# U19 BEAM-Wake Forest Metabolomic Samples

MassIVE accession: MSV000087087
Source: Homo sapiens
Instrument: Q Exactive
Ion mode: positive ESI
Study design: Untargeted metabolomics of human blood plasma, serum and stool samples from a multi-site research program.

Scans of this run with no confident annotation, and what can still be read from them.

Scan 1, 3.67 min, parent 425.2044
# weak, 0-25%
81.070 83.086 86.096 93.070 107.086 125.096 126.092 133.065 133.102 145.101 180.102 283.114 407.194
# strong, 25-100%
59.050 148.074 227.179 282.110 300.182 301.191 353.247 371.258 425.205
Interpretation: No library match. Candidate ion formulas, none certain: C22H30N2NaO5+ 0.29. Precursor loses H2O to 407.194. Small ions: 145.101 C11H13+, 133.102 C10H13+, 126.092 C7H12NO+, 125.096 C8H13O+, 107.086 C8H11+, 93.070 C7H9+, 86.096 C5H12N+, 83.086 C6H11+, 81.070 C6H9+, 59.050 C3H7O+.

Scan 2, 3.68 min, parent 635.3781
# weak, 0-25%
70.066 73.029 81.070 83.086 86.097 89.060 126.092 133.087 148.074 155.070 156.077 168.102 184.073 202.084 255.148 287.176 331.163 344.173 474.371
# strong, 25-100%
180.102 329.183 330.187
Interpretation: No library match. No confident formula. Small ions: 168.102 C9H14NO2+, 156.077 C6H10N3O2+, 155.070 C8H11O3+, 126.092 C7H12NO+, 89.060 C4H9O2+, 86.097 C5H12N+, 83.086 C6H11+, 81.070 C6H9+, 73.029 C3H5O2+, 70.066 C4H8N+.

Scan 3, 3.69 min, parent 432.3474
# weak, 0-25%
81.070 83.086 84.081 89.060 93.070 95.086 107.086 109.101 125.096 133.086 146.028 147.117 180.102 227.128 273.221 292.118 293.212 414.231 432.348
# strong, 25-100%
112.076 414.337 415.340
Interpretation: [M+H]+ of C27H45NO3; a weak lead is CC1CNC2C(C)C3C(CC4C5CCC6CC(O)CCC6(C)C5CCC43C)OC2(O)C1 or something close to it. Class: Steroids and steroid derivatives. Confidence 0.50.
Chance of each structure for C27H45NO3 [M+H]+: CC1CNC2C(C)C3C(CC4C5CCC6CC(O)CCC6(C)C5CCC43C)OC2(O)C1 (0.35); CC1CNC2(CC1O)OC1CC3C4CCC5CC(O)CCC5(C)C4CCC3(C)C1C2C (0.06); Peimine, CC1CCC2N(C1)CC1C3CC4C(CC(O)C5CC(O)CCC54C)C3CCC1C2(C)O (0.03); none of these (0.56)
Peaks: 84.081 C5H10N+; 112.076 C6H10NO+; 125.096 C8H13O+; 180.102 C10H14NO2+; 273.221 C19H29O+; 414.337 C27H44NO2+ loss of H2O; 432.348 C27H46NO3+ precursor

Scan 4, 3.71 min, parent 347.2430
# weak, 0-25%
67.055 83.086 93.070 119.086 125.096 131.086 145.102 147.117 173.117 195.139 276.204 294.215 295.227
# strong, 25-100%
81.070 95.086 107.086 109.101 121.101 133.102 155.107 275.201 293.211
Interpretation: Ion C18H35O6+, likely [M+H]+ of C18H34O6; structure open. Confidence 0.96.
Chance of each structure for C18H34O6 [M+H]+: Phloionic acid, O=C(O)CCCCCCCC(O)C(O)CCCCCCCC(=O)O (0.30); none of these (0.70)
Peaks: 67.055 C5H7+; 81.070 C6H9+; 83.086 C6H11+; 93.070 C7H9+; 95.086 C7H11+; 107.086 C8H11+; 109.101 C8H13+; 119.086 C9H11+; 121.101 C9H13+; 125.096 C8H13O+; 131.086 C10H11+; 133.102 C10H13+; 145.102 C11H13+; 147.117 C11H15+; 155.107 C9H15O2+; 173.117 C9H17O3+; 275.201 C18H27O2+ loss of H8O4; 293.211 C18H29O3+ loss of 3 H2O

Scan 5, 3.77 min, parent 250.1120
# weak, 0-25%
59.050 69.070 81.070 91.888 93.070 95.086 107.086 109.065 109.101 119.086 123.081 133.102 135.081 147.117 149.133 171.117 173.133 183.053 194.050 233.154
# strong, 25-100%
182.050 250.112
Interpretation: Tentatively N-(3-methylbut-2-enyl)-2-methylsulfanyl-7H-purin-6-amine, CSc1nc(NCC=C(C)C)c2[nH]cnc2n1 (C11H15N5S, [M+H]+). This scan alone may not settle the call. Confidence 0.52.
Chance of each structure for C11H15N5S [M+H]+: N-(3-methylbut-2-enyl)-2-methylsulfanyl-7H-purin-6-amine, CSc1nc(NCC=C(C)C)c2[nH]cnc2n1 (0.52); none of these (0.48)
Peaks: 69.070 C5H9+; 81.070 C6H9+; 93.070 C7H9+; 95.086 C7H11+; 107.086 C8H11+; 109.101 C8H13+; 182.050 C6H8N5S+ loss of C5H8; 194.050 C7H8N5S+ loss of C4H8; 250.112 C11H16N5S+ precursor

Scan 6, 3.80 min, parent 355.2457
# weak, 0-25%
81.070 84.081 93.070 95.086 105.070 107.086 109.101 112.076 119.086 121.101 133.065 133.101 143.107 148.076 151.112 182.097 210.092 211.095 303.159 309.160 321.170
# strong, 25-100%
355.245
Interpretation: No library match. No confident formula. Small ions: 151.112 C10H15O+, 143.107 C8H15O2+, 133.101 C10H13+, 121.101 C9H13+, 119.086 C9H11+, 112.076 C6H10NO+, 109.101 C8H13+, 107.086 C8H11+, 105.070 C8H9+, 95.086 C7H11+, 93.070 C7H9+, 84.081 C5H10N+, 81.070 C6H9+.

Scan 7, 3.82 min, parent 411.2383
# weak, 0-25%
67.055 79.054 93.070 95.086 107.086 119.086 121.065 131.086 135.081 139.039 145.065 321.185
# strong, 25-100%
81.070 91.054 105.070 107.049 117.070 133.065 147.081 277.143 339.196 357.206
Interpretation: Ion C22H35O7+, likely [M+H]+ of C22H34O7; structure open. Confidence 0.82.
Peaks: 67.055 C5H7+; 79.054 C6H7+; 81.070 C6H9+; 91.054 C7H7+; 93.070 C7H9+; 95.086 C7H11+; 105.070 C8H9+; 107.049 C7H7O+; 107.086 C8H11+; 117.070 C9H9+; 119.086 C9H11+; 121.065 C8H9O+; 131.086 C10H11+; 133.065 C9H9O+; 135.081 C9H11O+; 139.039 C7H7O3+; 145.065 C10H9O+; 147.081 C10H11O+; 277.143 C16H21O4+; 321.185 C22H25O2+ loss of H10O5; 339.196 C22H27O3+ loss of H8O4; 357.206 C22H29O4+ loss of 3 H2O

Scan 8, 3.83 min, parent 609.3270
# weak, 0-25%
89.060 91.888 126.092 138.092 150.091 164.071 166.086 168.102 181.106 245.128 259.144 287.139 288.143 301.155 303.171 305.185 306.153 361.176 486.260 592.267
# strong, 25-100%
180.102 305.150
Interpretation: Ion formula probably C33H45N4O7+. Class: Tetrapyrroles and derivatives. Confidence 0.79.
Peaks: 180.102 C10H14NO2+; 245.128 C14H17N2O2+; 287.139 C16H19N2O3+; 303.171 C17H23N2O3+; 305.150 C16H21N2O4+

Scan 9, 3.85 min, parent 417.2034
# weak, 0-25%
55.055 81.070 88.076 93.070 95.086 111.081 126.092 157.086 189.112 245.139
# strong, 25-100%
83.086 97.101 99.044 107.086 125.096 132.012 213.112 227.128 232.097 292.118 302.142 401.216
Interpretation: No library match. No confident formula. Small ions: 157.086 C8H13O3+, 126.092 C7H12NO+, 125.096 C8H13O+, 111.081 C7H11O+, 107.086 C8H11+, 99.044 C5H7O2+, 97.101 C7H13+, 95.086 C7H11+, 93.070 C7H9+, 88.076 C4H10NO+, 83.086 C6H11+, 81.070 C6H9+, 55.055 C4H7+.

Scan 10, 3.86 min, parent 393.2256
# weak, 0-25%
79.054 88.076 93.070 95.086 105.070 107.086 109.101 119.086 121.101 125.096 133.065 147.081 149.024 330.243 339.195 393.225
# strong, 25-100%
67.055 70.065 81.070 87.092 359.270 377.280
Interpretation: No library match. No confident formula. Precursor loses 3 H2O to 339.195. Small ions: 125.096 C8H13O+, 121.101 C9H13+, 119.086 C9H11+, 109.101 C8H13+, 107.086 C8H11+, 105.070 C8H9+, 95.086 C7H11+, 93.070 C7H9+, 88.076 C4H10NO+, 87.092 C4H11N2+, 81.070 C6H9+, 79.054 C6H7+, 70.065 C4H8N+, 67.055 C5H7+.

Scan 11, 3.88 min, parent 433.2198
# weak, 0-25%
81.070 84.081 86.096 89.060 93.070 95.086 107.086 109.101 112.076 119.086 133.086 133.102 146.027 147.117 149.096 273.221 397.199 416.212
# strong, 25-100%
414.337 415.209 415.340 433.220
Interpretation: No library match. No confident formula. Precursor loses H2O to 415.209. Small ions: 149.096 C10H13O+, 147.117 C11H15+, 133.102 C10H13+, 133.086 C6H13O3+, 119.086 C9H11+, 112.076 C6H10NO+, 109.101 C8H13+, 107.086 C8H11+, 95.086 C7H11+, 93.070 C7H9+, 89.060 C4H9O2+, 86.096 C5H12N+, 84.081 C5H10N+, 81.070 C6H9+.

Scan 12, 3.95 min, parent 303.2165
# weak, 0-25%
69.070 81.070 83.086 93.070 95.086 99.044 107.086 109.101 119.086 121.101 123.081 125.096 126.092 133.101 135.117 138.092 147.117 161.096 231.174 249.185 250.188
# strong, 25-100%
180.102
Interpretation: Ion formula probably C16H31O5+. This scan alone may not settle the call. Much of the strong signal is not assigned to this ion.

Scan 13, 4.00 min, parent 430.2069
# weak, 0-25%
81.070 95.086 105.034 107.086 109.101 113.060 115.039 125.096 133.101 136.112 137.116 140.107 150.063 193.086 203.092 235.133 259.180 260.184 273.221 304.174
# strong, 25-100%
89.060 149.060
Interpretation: Ion C20H32NO9+, likely [M+NH4]+ of C20H28O9; structure open. Class: Benzene and substituted derivatives. Confidence 0.86.
Chance of each structure for C20H28O9 [M+NH4]+: O=C(CCCC(=O)OCCOCCOC(=O)c1ccccc1)OCCOCCO (in silico) (0.13); none of these (0.87)
Peaks: 81.070 C6H9+; 89.060 C4H9O2+; 95.086 C7H11+; 105.034 C7H5O+; 107.086 C8H11+; 109.101 C8H13+; 113.060 C6H9O2+; 115.039 C5H7O3+; 125.096 C8H13O+; 133.101 C10H13+; 149.060 C9H9O2+; 193.086 C11H13O3+; 203.092 C9H15O5+; 235.133 C14H19O3+

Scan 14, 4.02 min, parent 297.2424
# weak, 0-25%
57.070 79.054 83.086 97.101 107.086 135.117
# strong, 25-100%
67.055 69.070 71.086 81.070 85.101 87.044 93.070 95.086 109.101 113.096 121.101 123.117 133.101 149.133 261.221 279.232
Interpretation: Tentatively the lipid FA 18:1;O2 (C18H34O4, [M+H-H2O]+). Confidence 0.54.
Peaks: 57.070 C4H9+; 67.055 C5H7+; 69.070 C5H9+; 71.086 C5H11+; 79.054 C6H7+; 81.070 C6H9+; 83.086 C6H11+; 85.101 C6H13+; 87.044 C4H7O2+; 93.070 C7H9+; 95.086 C7H11+; 97.101 C7H13+; 107.086 C8H11+; 109.101 C8H13+; 113.096 C7H13O+; 121.101 C9H13+; 123.117 C9H15+; 133.101 C10H13+; 135.117 C10H15+; 149.133 C11H17+; 261.221 C18H29O+ loss of 2 H2O; 279.232 C18H31O2+ loss of H2O

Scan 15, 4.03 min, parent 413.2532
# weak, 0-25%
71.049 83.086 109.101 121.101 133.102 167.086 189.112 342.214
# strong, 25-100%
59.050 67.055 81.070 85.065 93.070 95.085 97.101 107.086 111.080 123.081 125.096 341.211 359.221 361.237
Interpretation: Ion C22H37O7+, likely [M+H]+ of C22H36O7; structure open. Confidence 0.75.
Peaks: 59.050 C3H7O+; 67.055 C5H7+; 71.049 C4H7O+; 81.070 C6H9+; 83.086 C6H11+; 85.065 C5H9O+; 93.070 C7H9+; 95.085 C7H11+; 97.101 C7H13+; 107.086 C8H11+; 109.101 C8H13+; 111.080 C7H11O+; 121.101 C9H13+; 123.081 C8H11O+; 125.096 C8H13O+; 133.102 C10H13+; 167.086 C13H11+; 189.112 C9H17O4+; 341.211 C22H29O3+ loss of H8O4

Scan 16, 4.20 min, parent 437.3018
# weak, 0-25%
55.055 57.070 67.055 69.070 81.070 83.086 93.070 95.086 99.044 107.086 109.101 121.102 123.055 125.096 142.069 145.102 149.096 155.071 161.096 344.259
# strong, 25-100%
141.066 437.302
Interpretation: Ion C24H41N2O5+, likely [M+H]+ of C24H40N2O5; structure open. This scan alone may not settle the call. Confidence 0.71.
Peaks: 55.055 C4H7+; 57.070 C4H9+; 67.055 C5H7+; 69.070 C5H9+; 81.070 C6H9+; 83.086 C6H11+; 93.070 C7H9+; 95.086 C7H11+; 99.044 C5H7O2+; 107.086 C8H11+; 109.101 C8H13+; 121.102 C9H13+; 123.055 C6H7N2O+; 125.096 C8H13O+; 141.066 C6H9N2O2+; 145.102 C11H13+; 149.096 C10H13O+; 155.071 C8H11O3+; 161.096 C11H13O+; 344.259 C22H34NO2+ loss of C2H7NO3; 437.302 C24H41N2O5+ precursor

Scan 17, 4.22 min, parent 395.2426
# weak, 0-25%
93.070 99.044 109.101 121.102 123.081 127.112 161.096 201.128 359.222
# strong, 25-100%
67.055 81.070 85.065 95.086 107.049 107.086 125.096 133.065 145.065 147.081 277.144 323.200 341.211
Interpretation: Ion C22H35O6+, likely [M+H]+ of C22H34O6; structure open. Confidence 0.77.
Peaks: 67.055 C5H7+; 81.070 C6H9+; 85.065 C5H9O+; 93.070 C7H9+; 95.086 C7H11+; 99.044 C5H7O2+; 107.049 C7H7O+; 107.086 C8H11+; 109.101 C8H13+; 121.102 C9H13+; 123.081 C8H11O+; 125.096 C8H13O+; 127.112 C8H15O+; 133.065 C9H9O+; 145.065 C10H9O+; 147.081 C10H11O+; 161.096 C11H13O+; 201.128 C14H17O+; 277.144 C16H21O4+; 323.200 C22H27O2+ loss of H8O4; 341.211 C22H29O3+ loss of 3 H2O; 359.222 C22H31O4+ loss of 2 H2O

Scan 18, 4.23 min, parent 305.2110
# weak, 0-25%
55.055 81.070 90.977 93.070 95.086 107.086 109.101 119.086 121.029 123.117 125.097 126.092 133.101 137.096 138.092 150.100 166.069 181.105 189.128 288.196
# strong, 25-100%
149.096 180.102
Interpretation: Ion C19H29O3+, likely [M+H]+ of C19H28O3; structure open. Much of the strong signal is not assigned to this ion.

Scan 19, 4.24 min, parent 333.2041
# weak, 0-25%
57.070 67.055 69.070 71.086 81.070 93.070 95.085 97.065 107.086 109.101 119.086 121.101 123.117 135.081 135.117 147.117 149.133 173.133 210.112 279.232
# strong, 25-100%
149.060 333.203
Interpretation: Ion formula probably C18H30NaO4+. Confidence 0.56.
Peaks: 57.070 C4H9+; 67.055 C5H7+; 69.070 C5H9+; 71.086 C5H11+; 81.070 C6H9+; 93.070 C7H9+; 95.085 C7H11+; 97.065 C6H9O+; 107.086 C8H11+; 109.101 C8H13+; 119.086 C9H11+; 121.101 C9H13+; 123.117 C9H15+; 135.081 C9H11O+; 135.117 C10H15+; 147.117 C11H15+; 149.060 C9H9O2+; 149.133 C11H17+; 173.133 C13H17+; 333.203 C18H30NaO4+ precursor

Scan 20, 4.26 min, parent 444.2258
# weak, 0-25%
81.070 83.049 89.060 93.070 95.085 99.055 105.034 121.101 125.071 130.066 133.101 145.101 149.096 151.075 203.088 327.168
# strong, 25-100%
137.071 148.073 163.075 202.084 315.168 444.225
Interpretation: Ion C25H31N3NaO3+, likely [M+Na]+ of C25H31N3O3; structure open. This ion alone may not settle the call. Confidence 0.84.
Peaks: 81.070 C6H9+; 83.049 C5H7O+; 93.070 C7H9+; 95.085 C7H11+; 99.055 C4H7N2O+; 105.034 C7H5O+; 121.101 C9H13+; 125.071 C6H9N2O+; 130.066 C9H8N+; 133.101 C10H13+; 137.071 C7H9N2O+; 145.101 C11H13+; 148.073 C7H11NNaO+; 149.096 C10H13O+; 151.075 C9H11O2+; 163.075 C10H11O2+; 202.084 C10H13NNaO2+; 315.168 C16H24N2NaO3+; 327.168 C17H24N2NaO3+; 444.225 C25H31N3NaO3+ precursor

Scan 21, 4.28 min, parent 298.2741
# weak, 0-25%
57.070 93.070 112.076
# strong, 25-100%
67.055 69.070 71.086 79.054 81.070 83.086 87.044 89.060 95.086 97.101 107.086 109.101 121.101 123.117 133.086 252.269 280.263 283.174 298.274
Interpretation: Ion formula probably C18H36NO2+. Possibly formed in the source. Confidence 0.68.
Peaks: 57.070 C4H9+; 67.055 C5H7+; 69.070 C5H9+; 71.086 C5H11+; 79.054 C6H7+; 81.070 C6H9+; 83.086 C6H11+; 87.044 C4H7O2+; 93.070 C7H9+; 95.086 C7H11+; 97.101 C7H13+; 107.086 C8H11+; 109.101 C8H13+; 112.076 C6H10NO+; 121.101 C9H13+; 123.117 C9H15+; 252.269 C17H34N+ loss of CH2O2; 280.263 C18H34NO+ loss of H2O; 298.274 C18H36NO2+ precursor

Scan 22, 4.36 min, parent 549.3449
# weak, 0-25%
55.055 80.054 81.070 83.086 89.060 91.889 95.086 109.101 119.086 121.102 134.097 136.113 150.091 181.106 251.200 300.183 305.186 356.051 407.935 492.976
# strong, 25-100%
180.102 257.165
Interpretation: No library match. No confident formula. Small ions: 136.113 C9H14N+, 134.097 C9H12N+, 121.102 C9H13+, 109.101 C8H13+, 95.086 C7H11+, 89.060 C4H9O2+, 81.070 C6H9+, 55.055 C4H7+.
